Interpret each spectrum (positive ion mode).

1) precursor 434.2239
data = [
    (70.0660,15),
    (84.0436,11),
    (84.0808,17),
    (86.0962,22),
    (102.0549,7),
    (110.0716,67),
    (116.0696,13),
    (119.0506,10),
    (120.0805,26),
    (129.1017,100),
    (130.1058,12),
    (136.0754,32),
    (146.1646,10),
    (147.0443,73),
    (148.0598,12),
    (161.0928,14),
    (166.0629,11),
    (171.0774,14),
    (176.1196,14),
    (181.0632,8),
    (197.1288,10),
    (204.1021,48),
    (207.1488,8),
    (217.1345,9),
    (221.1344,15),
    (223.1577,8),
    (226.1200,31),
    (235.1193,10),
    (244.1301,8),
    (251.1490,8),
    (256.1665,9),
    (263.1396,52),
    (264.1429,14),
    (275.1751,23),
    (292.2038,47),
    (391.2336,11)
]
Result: Small ions: 146.1646 C7H20N3+, 116.0696 C5H10NO2+, 102.0549 C4H8NO2+, 86.0962 C5H12N+, 84.0808 C5H10N+, 70.0660 C4H8N+. Possible markers: 86.0962 (leucine or isoleucine immonium), 84.0808 (lysine or pipecolate immonium). Retention 186 s.

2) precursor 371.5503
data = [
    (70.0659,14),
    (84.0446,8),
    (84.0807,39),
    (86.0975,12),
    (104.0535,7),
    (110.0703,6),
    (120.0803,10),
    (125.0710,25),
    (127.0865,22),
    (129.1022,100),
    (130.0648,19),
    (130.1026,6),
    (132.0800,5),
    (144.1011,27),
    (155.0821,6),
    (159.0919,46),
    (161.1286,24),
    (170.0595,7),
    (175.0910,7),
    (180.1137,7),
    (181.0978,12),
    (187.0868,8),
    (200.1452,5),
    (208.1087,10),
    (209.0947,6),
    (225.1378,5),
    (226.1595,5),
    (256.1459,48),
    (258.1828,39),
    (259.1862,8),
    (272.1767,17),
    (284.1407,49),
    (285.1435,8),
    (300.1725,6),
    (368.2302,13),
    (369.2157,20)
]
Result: Small ions: 130.0648 C9H8N+, 86.0975 C5H12N+, 84.0807 C5H10N+, 84.0446 C4H6NO+, 70.0659 C4H8N+. Possible markers: 130.0648 (indole methylene), 84.0807 (lysine or pipecolate immonium). Retention 188 s.

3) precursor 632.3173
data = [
    (84.0446,7,"C4H6NO+"),
    (86.0969,13,"C5H12N+"),
    (102.0550,26,"C4H8NO2+"),
    (132.1018,23,"C6H14NO2+"),
    (195.0767,5,"C9H11N2O3+"),
    (197.1291,40),
    (198.1307,6),
    (213.0876,10),
    (215.1398,100),
    (216.1435,12),
    (225.1247,25,"C16H17O+"),
    (226.1232,7,"C15H16NO+"),
    (231.0988,18,"C14H15O3+"),
    (241.0826,23),
    (243.1353,88,"C16H19O2+"),
    (244.1389,13),
    (259.0937,31),
    (261.1448,7),
    (326.1732,7,"C20H24NO3+"),
    (354.1674,24),
    (355.1675,10,"C13H27N2O9+"),
    (372.1784,38),
    (373.1821,7),
    (390.1890,8,"C21H28NO6+"),
    (436.2311,9),
    (483.2127,4),
    (501.2215,9,"C26H33N2O8+"),
    (516.2883,4),
    (632.3149,6,"C27H46N5O12+ (precursor)")
]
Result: Likely formula C27H45N5O12 ([M+H]+, ion C27H46N5O12+). A better scan would help confirm this. Retention 188 s.

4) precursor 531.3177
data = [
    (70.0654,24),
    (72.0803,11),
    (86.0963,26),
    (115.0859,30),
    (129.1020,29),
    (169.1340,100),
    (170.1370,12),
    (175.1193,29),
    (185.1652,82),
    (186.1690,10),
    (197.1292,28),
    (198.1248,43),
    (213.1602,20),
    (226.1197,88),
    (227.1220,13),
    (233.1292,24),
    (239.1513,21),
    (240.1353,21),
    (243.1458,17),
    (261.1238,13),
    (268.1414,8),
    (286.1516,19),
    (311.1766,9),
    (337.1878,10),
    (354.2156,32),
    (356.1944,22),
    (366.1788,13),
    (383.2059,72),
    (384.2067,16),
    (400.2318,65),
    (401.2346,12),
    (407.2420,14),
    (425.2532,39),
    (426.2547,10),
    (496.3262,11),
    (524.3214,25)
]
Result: Small ions: 169.1340 C9H17N2O+, 115.0859 C5H11N2O+, 86.0963 C5H12N+, 72.0803 C4H10N+, 70.0654 C4H8N+. Possible markers: 86.0963 (leucine or isoleucine immonium), 70.0654 (proline immonium). Retention 189 s.

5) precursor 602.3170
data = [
    (70.0654,9,"C4H8N+"),
    (86.0968,7,"C5H12N+"),
    (141.0660,23,"C6H9N2O2+"),
    (158.0927,100),
    (159.0953,19),
    (175.1186,13,"C6H15N4O2+"),
    (183.1499,37),
    (184.1524,12),
    (186.0880,93),
    (187.0901,20),
    (199.1077,12,"C9H15N2O3+"),
    (200.1410,20,"C14H18N+"),
    (211.1445,19),
    (215.1402,8),
    (216.0983,20),
    (226.0834,13),
    (226.1192,24),
    (227.0677,8),
    (227.1224,8),
    (228.1347,9),
    (244.0938,55),
    (268.1330,13),
    (272.1359,9),
    (285.1567,36),
    (286.1603,16),
    (294.1822,7),
    (312.1936,15),
    (313.1968,8),
    (341.1102,8,"C13H17N4O7+"),
    (358.1370,40,"C13H20N5O7+"),
    (359.1362,7,"C10H23N4O10+"),
    (456.7720,13),
    (457.2746,9),
    (471.2204,8),
    (583.3218,7),
    (600.3499,20)
]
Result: [M+H]+ of C25H43N7O10; a weak lead is CC(C)CC(NC(=O)C(CC(C)C)NC(=O)C(CC(N)=O)NC(=O)C(CCC(=O)O)NC(=O)C(N)CC(N)=O)C(=O)O or something close to it. A better scan would help confirm this. Retention 189 s.
Ranked candidates for C25H43N7O10 [M+H]+: CC(C)CC(NC(=O)C(CC(C)C)NC(=O)C(CC(N)=O)NC(=O)C(CCC(=O)O)NC(=O)C(N)CC(N)=O)C(=O)O, p=0.16; not listed, p=0.84

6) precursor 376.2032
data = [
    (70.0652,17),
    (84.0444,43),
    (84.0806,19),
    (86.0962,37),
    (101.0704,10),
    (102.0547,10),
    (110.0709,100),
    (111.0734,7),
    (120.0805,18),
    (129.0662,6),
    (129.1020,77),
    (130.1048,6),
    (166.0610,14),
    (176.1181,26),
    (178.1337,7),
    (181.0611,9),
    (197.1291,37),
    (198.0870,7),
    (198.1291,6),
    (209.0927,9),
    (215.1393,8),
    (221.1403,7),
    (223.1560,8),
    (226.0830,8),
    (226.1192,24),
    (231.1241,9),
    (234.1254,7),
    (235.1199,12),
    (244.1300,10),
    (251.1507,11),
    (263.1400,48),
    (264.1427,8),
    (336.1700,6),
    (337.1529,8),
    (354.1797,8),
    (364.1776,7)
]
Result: Small ions: 102.0547 C4H8NO2+, 101.0704 C4H9N2O+, 86.0962 C5H12N+, 84.0806 C5H10N+, 84.0444 C4H6NO+, 70.0652 C4H8N+. Possible markers: 86.0962 (leucine or isoleucine immonium), 84.0806 (lysine or pipecolate immonium), 84.0444 (glutamate or glutamine fragment). Retention 190 s.

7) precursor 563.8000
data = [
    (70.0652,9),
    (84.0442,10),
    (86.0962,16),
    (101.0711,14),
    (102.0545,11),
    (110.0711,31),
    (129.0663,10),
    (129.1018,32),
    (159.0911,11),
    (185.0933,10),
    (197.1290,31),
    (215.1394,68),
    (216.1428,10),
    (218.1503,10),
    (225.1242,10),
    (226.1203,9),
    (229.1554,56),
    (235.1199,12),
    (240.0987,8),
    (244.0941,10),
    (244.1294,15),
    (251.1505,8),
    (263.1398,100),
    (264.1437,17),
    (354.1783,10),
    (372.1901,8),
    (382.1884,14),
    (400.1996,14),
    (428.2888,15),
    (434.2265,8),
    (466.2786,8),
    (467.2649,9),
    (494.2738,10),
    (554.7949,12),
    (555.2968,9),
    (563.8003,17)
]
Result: Small ions: 102.0545 C4H8NO2+, 101.0711 C4H9N2O+, 86.0962 C5H12N+, 84.0442 C4H6NO+, 70.0652 C4H8N+. Possible markers: 86.0962 (leucine or isoleucine immonium). Retention 190 s.

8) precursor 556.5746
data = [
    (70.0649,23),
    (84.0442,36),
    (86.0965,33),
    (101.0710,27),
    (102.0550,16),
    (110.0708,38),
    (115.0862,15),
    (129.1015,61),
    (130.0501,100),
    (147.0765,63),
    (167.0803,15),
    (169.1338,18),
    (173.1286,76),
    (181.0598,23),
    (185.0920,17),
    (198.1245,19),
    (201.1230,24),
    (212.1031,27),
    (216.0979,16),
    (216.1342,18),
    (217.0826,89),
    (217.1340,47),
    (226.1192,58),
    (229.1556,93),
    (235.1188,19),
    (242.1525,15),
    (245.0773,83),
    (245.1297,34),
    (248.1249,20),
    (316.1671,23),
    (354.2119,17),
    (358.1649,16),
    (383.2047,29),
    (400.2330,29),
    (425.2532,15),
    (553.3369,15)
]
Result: Small ions: 169.1338 C9H17N2O+, 115.0862 C5H11N2O+, 102.0550 C4H8NO2+, 101.0710 C4H9N2O+, 86.0965 C5H12N+, 84.0442 C4H6NO+, 70.0649 C4H8N+. Possible markers: 86.0965 (leucine or isoleucine immonium), 84.0442 (glutamate or glutamine fragment), 70.0649 (proline immonium). Retention 191 s.

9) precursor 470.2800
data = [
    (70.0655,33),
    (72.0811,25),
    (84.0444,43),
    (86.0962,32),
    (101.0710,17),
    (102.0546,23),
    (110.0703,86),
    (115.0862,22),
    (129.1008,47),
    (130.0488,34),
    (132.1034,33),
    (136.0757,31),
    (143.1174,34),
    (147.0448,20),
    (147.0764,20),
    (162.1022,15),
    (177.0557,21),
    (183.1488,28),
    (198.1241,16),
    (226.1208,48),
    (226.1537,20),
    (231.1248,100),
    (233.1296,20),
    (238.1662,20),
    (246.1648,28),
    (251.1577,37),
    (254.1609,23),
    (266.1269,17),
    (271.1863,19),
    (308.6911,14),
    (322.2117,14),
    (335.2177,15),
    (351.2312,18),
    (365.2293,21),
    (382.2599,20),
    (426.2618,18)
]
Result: Small ions: 115.0862 C5H11N2O+, 102.0546 C4H8NO2+, 101.0710 C4H9N2O+, 86.0962 C5H12N+, 84.0444 C4H6NO+, 72.0811 C4H10N+, 70.0655 C4H8N+. Possible markers: 86.0962 (leucine or isoleucine immonium), 84.0444 (glutamate or glutamine fragment), 70.0655 (proline immonium). Retention 192 s.

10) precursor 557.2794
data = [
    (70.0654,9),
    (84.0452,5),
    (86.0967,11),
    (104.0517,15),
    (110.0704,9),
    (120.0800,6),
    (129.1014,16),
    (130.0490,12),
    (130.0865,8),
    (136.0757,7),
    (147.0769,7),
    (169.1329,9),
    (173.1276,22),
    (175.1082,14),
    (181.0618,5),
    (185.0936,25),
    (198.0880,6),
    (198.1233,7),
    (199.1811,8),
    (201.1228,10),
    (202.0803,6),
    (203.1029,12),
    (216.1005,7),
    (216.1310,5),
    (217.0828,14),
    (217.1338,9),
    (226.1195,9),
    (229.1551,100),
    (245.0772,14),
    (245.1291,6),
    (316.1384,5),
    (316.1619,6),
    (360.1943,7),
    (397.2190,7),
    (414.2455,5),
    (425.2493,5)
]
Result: Small ions: 86.0967 C5H12N+, 70.0654 C4H8N+. Retention 193 s.

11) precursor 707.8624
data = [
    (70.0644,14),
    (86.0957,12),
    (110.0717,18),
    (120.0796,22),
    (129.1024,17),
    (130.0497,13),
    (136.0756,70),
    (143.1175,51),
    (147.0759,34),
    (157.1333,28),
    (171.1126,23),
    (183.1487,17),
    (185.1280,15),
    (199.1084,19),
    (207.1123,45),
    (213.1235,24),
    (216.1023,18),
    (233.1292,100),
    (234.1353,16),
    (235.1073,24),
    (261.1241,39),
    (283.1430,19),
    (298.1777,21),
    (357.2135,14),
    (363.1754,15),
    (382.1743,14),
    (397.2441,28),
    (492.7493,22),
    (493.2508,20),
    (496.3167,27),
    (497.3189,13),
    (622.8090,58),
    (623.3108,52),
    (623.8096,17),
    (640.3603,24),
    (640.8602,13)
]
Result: Small ions: 86.0957 C5H12N+, 70.0644 C4H8N+. Retention 193 s.

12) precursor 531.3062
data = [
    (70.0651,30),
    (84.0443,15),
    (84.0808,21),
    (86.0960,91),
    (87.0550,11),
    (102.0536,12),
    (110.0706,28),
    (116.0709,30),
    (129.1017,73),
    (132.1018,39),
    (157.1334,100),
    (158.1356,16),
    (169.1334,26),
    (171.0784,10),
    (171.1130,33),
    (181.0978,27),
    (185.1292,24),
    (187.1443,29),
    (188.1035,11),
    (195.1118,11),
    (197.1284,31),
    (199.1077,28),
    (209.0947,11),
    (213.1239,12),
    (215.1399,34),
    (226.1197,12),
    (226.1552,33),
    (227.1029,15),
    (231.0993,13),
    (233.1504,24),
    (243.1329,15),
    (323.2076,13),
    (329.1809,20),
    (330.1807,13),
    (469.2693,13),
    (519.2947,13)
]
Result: Small ions: 116.0709 C5H10NO2+, 102.0536 C4H8NO2+, 87.0550 C3H7N2O+, 86.0960 C5H12N+, 84.0808 C5H10N+, 84.0443 C4H6NO+, 70.0651 C4H8N+. Possible markers: 86.0960 (leucine or isoleucine immonium), 84.0808 (lysine or pipecolate immonium), 84.0443 (glutamate or glutamine fragment). Retention 194 s.

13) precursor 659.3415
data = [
    (217.1334,22,"C13H17N2O+"),
    (245.1142,100),
    (246.1175,12),
    (268.1658,10),
    (392.1836,8,"C24H26NO4+"),
    (489.2368,16,"C29H33N2O5+"),
    (490.2404,5)
]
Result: [M+H]+ of C32H46N6O9; probably CC(NC(=O)C(N)C(C)C)C(=O)N1CCCC1C(=O)NC(Cc1ccccc1)C(=O)N1CCCC1C(=O)NC(CCC(=O)O)C(=O)O or a near isomer. Class: Carboxylic acids and derivatives. Retention 194 s.
Ranked candidates for C32H46N6O9 [M+H]+: CC(NC(=O)C(N)C(C)C)C(=O)N1CCCC1C(=O)NC(Cc1ccccc1)C(=O)N1CCCC1C(=O)NC(CCC(=O)O)C(=O)O, p=0.79; not listed, p=0.21

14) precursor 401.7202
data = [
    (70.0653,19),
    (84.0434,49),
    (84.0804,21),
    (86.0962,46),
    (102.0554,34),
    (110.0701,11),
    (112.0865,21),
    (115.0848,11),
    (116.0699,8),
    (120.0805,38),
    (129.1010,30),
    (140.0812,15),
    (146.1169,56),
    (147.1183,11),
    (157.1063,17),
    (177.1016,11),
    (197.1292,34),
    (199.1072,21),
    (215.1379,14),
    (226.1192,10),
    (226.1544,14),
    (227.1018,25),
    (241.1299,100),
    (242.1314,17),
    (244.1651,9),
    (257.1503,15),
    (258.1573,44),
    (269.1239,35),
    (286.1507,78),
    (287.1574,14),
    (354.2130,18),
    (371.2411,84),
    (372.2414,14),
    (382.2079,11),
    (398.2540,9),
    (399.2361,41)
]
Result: Small ions: 116.0699 C5H10NO2+, 115.0848 C5H11N2O+, 102.0554 C4H8NO2+, 86.0962 C5H12N+, 84.0804 C5H10N+, 70.0653 C4H8N+. Possible markers: 86.0962 (leucine or isoleucine immonium), 84.0804 (lysine or pipecolate immonium), 70.0653 (proline immonium). Retention 196 s.

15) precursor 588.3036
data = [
    (70.0651,12,"C4H8N+"),
    (120.0804,7),
    (166.0860,29,"C9H12NO2+"),
    (169.1334,94,"C9H17N2O+"),
    (170.1363,10),
    (181.0971,18,"C9H13N2O2+"),
    (197.1285,71,"C10H17N2O2+"),
    (198.1315,8),
    (209.0920,23,"C10H13N2O3+"),
    (263.1393,100),
    (264.1425,17),
    (298.1765,4),
    (326.1716,58),
    (327.1747,10),
    (374.1714,10,"C19H24N3O5+"),
    (392.1823,10),
    (588.3036,22,"C29H42N5O8+ (precursor)")
]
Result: [M+H]+ of C29H41N5O8; probably CC(C)C(NC(=O)C1CCCN1)C(=O)NC(CCC(=O)O)C(=O)N1CCCC1C(=O)NC(Cc1ccccc1)C(=O)O or a near isomer. Class: Polypeptides. Retention 197 s.
Ranked candidates for C29H41N5O8 [M+H]+: CC(C)C(NC(=O)C1CCCN1)C(=O)NC(CCC(=O)O)C(=O)N1CCCC1C(=O)NC(Cc1ccccc1)C(=O)O, p=0.80; not listed, p=0.20

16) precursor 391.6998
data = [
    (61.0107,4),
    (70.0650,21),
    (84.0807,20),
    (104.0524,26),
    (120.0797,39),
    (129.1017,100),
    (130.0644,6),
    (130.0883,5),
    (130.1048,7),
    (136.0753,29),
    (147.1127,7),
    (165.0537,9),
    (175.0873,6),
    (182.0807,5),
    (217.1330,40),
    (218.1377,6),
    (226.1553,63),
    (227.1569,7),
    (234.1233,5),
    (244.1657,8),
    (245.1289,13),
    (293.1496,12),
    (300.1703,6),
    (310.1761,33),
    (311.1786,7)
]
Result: Small ions: 130.0644 C9H8N+, 84.0807 C5H10N+, 70.0650 C4H8N+. Possible markers: 84.0807 (lysine or pipecolate immonium), 70.0650 (proline immonium). Retention 197 s.

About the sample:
Source: Mus musculus
MS platform: impact
Method: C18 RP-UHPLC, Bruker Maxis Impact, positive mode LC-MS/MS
